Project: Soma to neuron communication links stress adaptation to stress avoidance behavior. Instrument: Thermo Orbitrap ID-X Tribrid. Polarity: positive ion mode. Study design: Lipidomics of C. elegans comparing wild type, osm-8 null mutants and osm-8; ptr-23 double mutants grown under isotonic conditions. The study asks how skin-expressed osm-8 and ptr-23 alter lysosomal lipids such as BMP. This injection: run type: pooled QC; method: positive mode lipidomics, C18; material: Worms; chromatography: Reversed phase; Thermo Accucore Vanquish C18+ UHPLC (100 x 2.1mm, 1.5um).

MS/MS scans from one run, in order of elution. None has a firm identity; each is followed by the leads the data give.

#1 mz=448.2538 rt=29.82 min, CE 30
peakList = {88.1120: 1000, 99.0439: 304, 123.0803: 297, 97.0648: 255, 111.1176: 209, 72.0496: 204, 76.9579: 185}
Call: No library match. Formula: undetermined. Low-mass fragments fit 123.0803 C8H11O+, 99.0439 C5H7O2+, 97.0648 C6H9O+, 88.1120 C5H14N+. The spectrum may be mixed.

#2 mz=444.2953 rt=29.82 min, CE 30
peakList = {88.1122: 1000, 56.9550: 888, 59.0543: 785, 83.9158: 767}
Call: Best ion formula, uncertain: C23H42NO7+. A better scan would help confirm this. Much of the strong signal is not assigned to this ion. The spectrum may be mixed.

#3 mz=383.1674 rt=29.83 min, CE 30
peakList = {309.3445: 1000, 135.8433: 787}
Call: Best ion formula, uncertain: C17H28NaO8+. This ion alone may not settle the call. The spectrum may be mixed.

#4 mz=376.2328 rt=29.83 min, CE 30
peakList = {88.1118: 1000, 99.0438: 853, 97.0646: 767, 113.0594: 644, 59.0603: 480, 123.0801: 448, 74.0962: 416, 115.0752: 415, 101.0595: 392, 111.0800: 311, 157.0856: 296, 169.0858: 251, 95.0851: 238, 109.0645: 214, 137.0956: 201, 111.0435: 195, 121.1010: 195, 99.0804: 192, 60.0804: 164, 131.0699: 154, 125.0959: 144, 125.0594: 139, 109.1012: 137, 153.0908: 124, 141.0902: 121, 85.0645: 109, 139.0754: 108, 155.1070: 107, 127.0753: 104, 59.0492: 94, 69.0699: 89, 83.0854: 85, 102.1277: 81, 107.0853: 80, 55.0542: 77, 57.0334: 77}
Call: Best ion formula, uncertain: C18H34NO7+. Estimated probability 0.65.
Peak formulas, by exact mass: 169.0858: C9H13O3+ | 157.0856: C8H13O3+ | 155.1070: C9H15O2+ | 153.0908: C9H13O2+ | 141.0902: C8H13O2+ | 139.0754: C8H11O2+ | 137.0956: C9H13O+ | 131.0699: C6H11O3+ | 127.0753: C7H11O2+ | 125.0959: C8H13O+ | 125.0594: C7H9O2+ | 123.0801: C8H11O+ | 121.1010: C9H13+ | 115.0752: C6H11O2+ | 113.0594: C6H9O2+ | 111.0800: C7H11O+ | 111.0435: C6H7O2+ | 109.1012: C8H13+ | 109.0645: C7H9O+ | 107.0853: C8H11+ | 101.0595: C5H9O2+ | 99.0804: C6H11O+ | 99.0438: C5H7O2+ | 97.0646: C6H9O+ | 95.0851: C7H11+ | 85.0645: C5H9O+ | 83.0854: C6H11+ | 69.0699: C5H9+ | 59.0492: C3H7O+ | 57.0334: C3H5O+ | 55.0542: C4H7+

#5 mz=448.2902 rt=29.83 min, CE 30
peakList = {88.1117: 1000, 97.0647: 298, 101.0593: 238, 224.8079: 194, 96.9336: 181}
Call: Composition C22H42NO8+; not identified further. A better scan would help confirm this. Estimated probability 0.91.
Peak formulas, by exact mass: 101.0593: C5H9O2+ | 97.0647: C6H9O+

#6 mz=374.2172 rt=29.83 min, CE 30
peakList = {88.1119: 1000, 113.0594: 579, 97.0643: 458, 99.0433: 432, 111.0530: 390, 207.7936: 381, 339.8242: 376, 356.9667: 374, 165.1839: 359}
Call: Best ion formula, uncertain: C18H32NO7+. A better scan would help confirm this. Estimated probability 0.83. The spectrum may be mixed.
Peak formulas, by exact mass: 113.0594: C6H9O2+ | 99.0433: C5H7O2+ | 97.0643: C6H9O+ | 88.1119: C5H14N+

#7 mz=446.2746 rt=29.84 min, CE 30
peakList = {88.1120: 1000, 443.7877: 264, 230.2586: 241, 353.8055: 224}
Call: Best ion formula, uncertain: C22H40NO8+. A better scan would help confirm this. Estimated probability 0.88. The spectrum may be mixed.
Peak formulas, by exact mass: 88.1120: C5H14N+

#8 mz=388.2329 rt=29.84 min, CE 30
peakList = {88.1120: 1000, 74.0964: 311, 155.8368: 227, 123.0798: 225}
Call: Best ion formula, uncertain: C19H34NO7+. A better scan would help confirm this. Estimated probability 0.86. The spectrum may be mixed.
Peak formulas, by exact mass: 123.0798: C8H11O+ | 88.1120: C5H14N+ | 74.0964: C4H12N+

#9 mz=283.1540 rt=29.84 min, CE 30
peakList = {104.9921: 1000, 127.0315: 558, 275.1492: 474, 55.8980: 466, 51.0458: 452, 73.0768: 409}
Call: Composition C15H23O5+; not identified further. May be an in-source fragment. Much of the strong signal is not assigned to this ion. The spectrum may be mixed.

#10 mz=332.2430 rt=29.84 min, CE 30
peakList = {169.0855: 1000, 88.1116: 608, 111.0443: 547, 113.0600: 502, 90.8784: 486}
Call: Best ion formula, uncertain: C17H34NO5+. A better scan would help confirm this. Estimated probability 0.87. The spectrum may be mixed.
Peak formulas, by exact mass: 169.0855: C9H13O3+ | 113.0600: C6H9O2+ | 111.0443: C6H7O2+ | 88.1116: C5H14N+

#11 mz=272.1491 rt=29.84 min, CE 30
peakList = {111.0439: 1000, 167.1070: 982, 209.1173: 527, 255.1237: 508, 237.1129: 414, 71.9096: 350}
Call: Best ion formula, uncertain: C13H22NO5+. Estimated probability 0.83. The spectrum may be mixed.
Peak formulas, by exact mass: 209.1173: C12H17O3+ | 167.1070: C10H15O2+ | 111.0439: C6H7O2+

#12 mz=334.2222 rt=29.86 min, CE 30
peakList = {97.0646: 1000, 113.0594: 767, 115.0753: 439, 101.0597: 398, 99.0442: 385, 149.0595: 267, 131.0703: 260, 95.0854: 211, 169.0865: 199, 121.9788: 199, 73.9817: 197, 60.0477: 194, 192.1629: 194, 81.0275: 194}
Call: C16H32NO6+; most likely C16H28O6 as [M+NH4]+. No structure assigned. Estimated probability 0.73. The spectrum may be mixed.
Peak formulas, by exact mass: 169.0865: C9H13O3+ | 149.0595: C9H9O2+ | 131.0703: C6H11O3+ | 115.0753: C6H11O2+ | 113.0594: C6H9O2+ | 101.0597: C5H9O2+ | 99.0442: C5H7O2+ | 97.0646: C6H9O+ | 95.0854: C7H11+

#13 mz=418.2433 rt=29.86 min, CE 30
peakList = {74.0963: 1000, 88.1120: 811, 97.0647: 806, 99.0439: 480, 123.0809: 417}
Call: Best ion formula, uncertain: C20H36NO8+. A better scan would help confirm this. Estimated probability 0.83.
Peak formulas, by exact mass: 123.0809: C8H11O+ | 99.0439: C5H7O2+ | 97.0647: C6H9O+ | 88.1120: C5H14N+ | 74.0963: C4H12N+

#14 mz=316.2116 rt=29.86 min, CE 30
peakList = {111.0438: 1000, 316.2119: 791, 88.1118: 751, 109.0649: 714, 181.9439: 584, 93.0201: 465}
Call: Best ion formula, uncertain: C16H30NO5+. Estimated probability 0.55. The spectrum may be mixed.
Peak formulas, by exact mass: 316.2119: precursor | 111.0438: C6H7O2+ | 109.0649: C7H9O+ | 93.0201: C5H3NO+• | 88.1118: C5H14N+

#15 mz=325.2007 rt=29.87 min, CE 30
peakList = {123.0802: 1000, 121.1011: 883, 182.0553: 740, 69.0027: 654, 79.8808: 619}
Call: Composition C18H29O5+; not identified further. A better scan would help confirm this. Much of the strong signal is not assigned to this ion.
